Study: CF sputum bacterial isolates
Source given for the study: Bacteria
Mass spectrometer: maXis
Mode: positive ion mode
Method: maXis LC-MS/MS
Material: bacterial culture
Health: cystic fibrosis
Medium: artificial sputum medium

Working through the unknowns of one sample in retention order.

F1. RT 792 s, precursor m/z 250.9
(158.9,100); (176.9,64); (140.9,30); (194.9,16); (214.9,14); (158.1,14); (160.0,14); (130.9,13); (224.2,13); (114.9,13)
Reads as inorganic or metal-containing ion. (p = 0.65)

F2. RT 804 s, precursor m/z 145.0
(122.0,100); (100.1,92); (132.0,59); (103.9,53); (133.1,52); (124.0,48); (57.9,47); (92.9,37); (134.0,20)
Reads as inorganic or metal-containing ion. (p = 0.65)

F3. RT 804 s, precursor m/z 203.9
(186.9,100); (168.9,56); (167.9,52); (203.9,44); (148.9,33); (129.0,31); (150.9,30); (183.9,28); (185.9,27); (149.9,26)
Reads as inorganic or metal-containing ion. (p = 0.65)

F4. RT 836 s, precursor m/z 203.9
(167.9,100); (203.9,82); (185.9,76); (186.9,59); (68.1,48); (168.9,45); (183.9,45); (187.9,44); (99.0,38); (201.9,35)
Reads as inorganic or metal-containing ion. (p = 0.65)
